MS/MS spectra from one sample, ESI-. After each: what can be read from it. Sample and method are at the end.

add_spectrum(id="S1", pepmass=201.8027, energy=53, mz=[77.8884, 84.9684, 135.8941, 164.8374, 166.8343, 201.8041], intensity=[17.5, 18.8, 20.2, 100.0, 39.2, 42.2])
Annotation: Likely inorganic or metal-containing ion. Confidence 0.65. Observed at 570 s.

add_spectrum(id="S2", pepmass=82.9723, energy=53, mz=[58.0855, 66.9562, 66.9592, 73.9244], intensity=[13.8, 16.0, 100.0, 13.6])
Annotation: Likely inorganic or metal-containing ion. Confidence 0.65. Observed at 573 s.

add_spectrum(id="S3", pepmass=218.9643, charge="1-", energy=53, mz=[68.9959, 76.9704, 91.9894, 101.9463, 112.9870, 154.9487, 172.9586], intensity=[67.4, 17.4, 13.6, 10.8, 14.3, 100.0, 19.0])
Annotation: Likely inorganic or metal-containing ion. This scan alone may not settle the call. Confidence 0.78. Observed at 580 s.

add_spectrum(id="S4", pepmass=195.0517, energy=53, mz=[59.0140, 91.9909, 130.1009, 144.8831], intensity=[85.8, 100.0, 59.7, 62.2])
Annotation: Tentative composition C6H11O7-. This ion alone may not settle the call. Confidence 0.68. Observed at 590 s.
Annotated peaks: 59.0140 C2H3O2- (loss of C4H8O5)

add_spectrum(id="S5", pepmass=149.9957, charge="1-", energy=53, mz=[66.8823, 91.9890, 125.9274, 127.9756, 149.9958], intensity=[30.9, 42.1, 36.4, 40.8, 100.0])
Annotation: Likely inorganic or metal-containing ion. Confidence 0.65. Observed at 598 s.

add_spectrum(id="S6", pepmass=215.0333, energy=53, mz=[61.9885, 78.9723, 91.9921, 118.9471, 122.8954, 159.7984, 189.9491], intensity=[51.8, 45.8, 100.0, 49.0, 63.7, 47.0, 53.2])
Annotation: Likely inorganic or metal-containing ion. Confidence 0.65. Observed at 615 s.

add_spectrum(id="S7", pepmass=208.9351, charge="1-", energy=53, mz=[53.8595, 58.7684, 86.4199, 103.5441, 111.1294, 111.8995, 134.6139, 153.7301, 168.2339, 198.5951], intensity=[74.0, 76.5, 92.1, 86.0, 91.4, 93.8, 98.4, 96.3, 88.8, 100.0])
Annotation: Likely inorganic or metal-containing ion. This scan alone may not settle the call. Confidence 0.78. Observed at 618 s.

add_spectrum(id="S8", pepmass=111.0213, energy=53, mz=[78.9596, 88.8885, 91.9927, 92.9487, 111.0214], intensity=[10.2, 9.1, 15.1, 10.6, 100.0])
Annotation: Likely inorganic or metal-containing ion. Confidence 0.65. Observed at 633 s.

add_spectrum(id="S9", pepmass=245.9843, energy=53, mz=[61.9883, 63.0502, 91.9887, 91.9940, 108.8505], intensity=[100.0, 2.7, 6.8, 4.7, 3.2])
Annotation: Formula candidates: C4H9NO7PS- (67% of fragment height). Observed at 637 s.

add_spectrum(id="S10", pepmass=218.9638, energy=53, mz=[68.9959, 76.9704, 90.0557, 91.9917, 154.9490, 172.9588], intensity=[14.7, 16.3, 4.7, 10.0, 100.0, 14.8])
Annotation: Likely inorganic or metal-containing ion. This scan alone may not settle the call. Confidence 0.78. Observed at 641 s.

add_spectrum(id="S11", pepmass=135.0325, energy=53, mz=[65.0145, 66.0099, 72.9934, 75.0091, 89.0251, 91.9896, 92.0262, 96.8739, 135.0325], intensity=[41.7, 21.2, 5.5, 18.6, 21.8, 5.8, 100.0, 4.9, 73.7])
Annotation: Neutral losses: HNCO to 92.0262. Observed at 643 s.

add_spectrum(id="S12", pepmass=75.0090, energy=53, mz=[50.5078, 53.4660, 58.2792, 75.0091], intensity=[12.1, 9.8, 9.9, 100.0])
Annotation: Tentative composition C2H3O3-. This scan alone may not settle the call. Observed at 647 s.

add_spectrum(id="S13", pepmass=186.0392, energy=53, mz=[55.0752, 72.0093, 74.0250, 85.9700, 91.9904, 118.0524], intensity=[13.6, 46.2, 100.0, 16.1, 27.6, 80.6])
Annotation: Small ions: 74.0250 C2H4NO2-, 72.0093 C2H2NO2-. Observed at 669 s.

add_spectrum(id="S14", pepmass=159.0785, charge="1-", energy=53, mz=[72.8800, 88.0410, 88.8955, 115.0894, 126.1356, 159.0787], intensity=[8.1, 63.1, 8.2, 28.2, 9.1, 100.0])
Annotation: Neutral losses: CO2 to 115.0894. Small ions: 88.0410 C3H6NO2-. Observed at 684 s.

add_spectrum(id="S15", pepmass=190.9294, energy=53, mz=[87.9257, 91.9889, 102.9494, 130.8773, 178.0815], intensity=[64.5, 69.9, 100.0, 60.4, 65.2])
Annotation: Likely inorganic or metal-containing ion. Confidence 0.65. Observed at 717 s.

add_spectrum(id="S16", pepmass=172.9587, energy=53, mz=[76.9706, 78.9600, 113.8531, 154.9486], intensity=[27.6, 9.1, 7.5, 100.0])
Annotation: Tentative composition C2H5O5S2-. Confidence 0.69. Observed at 733 s.
Annotated peaks: 76.9706 CHO2S- (loss of CH4O3S); 154.9486 C2H3O4S2- (loss of H2O)

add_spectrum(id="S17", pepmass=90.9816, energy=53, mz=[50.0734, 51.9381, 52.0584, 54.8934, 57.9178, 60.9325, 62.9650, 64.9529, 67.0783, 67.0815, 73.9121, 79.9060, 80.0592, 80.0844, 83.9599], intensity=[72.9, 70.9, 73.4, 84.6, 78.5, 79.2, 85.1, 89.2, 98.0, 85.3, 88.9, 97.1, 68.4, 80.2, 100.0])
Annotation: Likely inorganic or metal-containing ion. Confidence 0.65. The spectrum may be mixed. Observed at 740 s.

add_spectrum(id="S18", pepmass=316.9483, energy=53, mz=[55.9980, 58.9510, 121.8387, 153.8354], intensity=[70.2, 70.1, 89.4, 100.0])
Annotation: Likely inorganic or metal-containing ion. Confidence 0.65. Observed at 740 s.

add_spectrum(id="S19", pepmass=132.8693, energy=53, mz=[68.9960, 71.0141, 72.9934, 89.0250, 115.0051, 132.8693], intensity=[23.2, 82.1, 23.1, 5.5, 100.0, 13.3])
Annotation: No confident match or formula. The spectrum may be mixed. Observed at 749 s.

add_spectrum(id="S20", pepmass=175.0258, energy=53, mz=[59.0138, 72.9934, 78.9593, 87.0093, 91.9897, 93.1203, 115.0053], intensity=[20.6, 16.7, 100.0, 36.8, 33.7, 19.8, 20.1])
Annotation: Neutral losses: C2H4O2 to 115.0053. Small ions: 87.0093 C3H3O3-, 72.9934 C2HO3-, 59.0138 C2H3O2-. Observed at 785 s.

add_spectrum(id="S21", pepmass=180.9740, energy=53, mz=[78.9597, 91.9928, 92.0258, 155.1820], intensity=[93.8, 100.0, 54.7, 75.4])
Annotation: Likely inorganic or metal-containing ion. This scan alone may not settle the call. Confidence 0.76. Observed at 792 s.

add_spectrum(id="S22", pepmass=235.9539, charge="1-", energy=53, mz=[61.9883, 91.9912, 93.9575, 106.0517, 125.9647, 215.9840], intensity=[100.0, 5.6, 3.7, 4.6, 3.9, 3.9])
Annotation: Formula candidates: C5H3ClN3O4S- (61% of fragment height). Observed at 794 s.

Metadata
MS platform: Thermo Q Exactive Orbitrap
Preparation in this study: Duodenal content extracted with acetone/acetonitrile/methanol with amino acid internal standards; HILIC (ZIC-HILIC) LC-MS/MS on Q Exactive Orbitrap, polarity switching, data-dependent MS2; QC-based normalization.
This injection: run type: pooled QC; sample source: Quality Control; chromatography: HILIC; Merck SeQuant ZIC-HILIC (150 x 2.1 mm, 5 µm); material: Duodenum; treatment group: Quality Control
Dataset: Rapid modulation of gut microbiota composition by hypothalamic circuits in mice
